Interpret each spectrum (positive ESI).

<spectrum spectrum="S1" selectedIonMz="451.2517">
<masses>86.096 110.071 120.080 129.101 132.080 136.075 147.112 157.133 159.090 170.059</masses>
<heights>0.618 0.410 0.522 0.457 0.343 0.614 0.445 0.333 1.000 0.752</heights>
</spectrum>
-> Fragments with one fitting formula: 159.090 C10H11N2+, 157.133 C8H17N2O+, 147.112 C6H15N2O2+, 136.075 C8H10NO+, 132.080 C9H10N+, 120.080 C8H10N+, 110.071 C5H8N3+, 86.096 C5H12N+. Commonly read as 159.090 (tryptophan immonium), 136.075 (tyrosine immonium), 120.080 (phenylalanine immonium), though other structures fit. No confident formula. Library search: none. tR 178 s.

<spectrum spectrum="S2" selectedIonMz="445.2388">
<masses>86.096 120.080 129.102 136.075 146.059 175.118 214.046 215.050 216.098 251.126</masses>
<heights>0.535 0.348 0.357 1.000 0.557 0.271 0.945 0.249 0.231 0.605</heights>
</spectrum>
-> Fragments with one fitting formula: 136.075 C8H10NO+, 129.102 C6H13N2O+, 120.080 C8H10N+, 86.096 C5H12N+. Commonly read as 136.075 (tyrosine immonium), 120.080 (phenylalanine immonium), 86.096 (leucine or isoleucine immonium), though other structures fit. No confident formula. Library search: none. tR 175 s.

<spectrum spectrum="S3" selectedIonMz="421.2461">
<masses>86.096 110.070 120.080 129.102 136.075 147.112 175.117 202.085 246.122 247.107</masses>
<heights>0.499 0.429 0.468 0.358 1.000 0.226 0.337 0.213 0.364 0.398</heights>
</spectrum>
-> Fragments with one fitting formula: 147.112 C6H15N2O2+, 136.075 C8H10NO+, 129.102 C6H13N2O+, 120.080 C8H10N+, 110.070 C5H8N3+, 86.096 C5H12N+. Commonly read as 136.075 (tyrosine immonium), 120.080 (phenylalanine immonium), 110.070 (histidine immonium), though other structures fit. No confident formula. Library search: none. tR 178 s.

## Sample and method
Organism or sample type: Mus musculus
Acquired on: maXis
Preparation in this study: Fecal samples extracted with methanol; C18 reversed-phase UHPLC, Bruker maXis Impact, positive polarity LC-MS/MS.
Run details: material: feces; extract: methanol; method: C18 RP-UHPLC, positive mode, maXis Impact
Data set: SEED Mouse Fecal
